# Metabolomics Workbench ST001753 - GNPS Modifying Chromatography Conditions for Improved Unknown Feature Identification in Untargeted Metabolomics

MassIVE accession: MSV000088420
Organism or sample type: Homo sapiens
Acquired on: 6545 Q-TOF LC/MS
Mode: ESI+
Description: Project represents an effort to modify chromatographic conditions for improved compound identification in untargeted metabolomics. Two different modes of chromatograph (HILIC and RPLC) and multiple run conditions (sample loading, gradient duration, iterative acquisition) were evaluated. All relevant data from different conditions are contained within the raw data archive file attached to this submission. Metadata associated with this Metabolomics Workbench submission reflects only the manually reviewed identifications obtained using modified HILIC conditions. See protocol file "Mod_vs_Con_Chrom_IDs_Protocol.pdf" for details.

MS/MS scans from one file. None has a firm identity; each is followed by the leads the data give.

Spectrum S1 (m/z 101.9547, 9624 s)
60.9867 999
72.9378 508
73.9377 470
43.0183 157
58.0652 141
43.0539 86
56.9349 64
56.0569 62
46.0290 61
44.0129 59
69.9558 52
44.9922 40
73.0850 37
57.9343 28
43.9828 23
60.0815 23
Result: Reads as inorganic or metal-containing ion. Estimated probability 0.65.

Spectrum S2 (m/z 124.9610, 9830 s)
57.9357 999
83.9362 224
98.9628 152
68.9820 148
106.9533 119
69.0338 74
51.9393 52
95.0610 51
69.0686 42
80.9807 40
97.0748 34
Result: Reads as inorganic or metal-containing ion. Estimated probability 0.65.

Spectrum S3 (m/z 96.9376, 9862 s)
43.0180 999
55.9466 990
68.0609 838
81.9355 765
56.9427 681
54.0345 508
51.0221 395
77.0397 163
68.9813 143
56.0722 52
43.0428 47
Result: Formula: undetermined. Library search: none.

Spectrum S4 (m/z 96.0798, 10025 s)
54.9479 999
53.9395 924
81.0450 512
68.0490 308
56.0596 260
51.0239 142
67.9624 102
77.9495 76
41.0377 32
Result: Neutral losses: C2H4 to 68.0490. Low-mass fragments fit 68.0490 C4H6N+. Formula: undetermined. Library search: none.

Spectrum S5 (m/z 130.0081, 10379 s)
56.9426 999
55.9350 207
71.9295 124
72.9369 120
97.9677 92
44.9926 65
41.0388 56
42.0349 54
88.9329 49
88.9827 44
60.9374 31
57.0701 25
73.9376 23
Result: Reads as inorganic or metal-containing ion. Estimated probability 0.80.
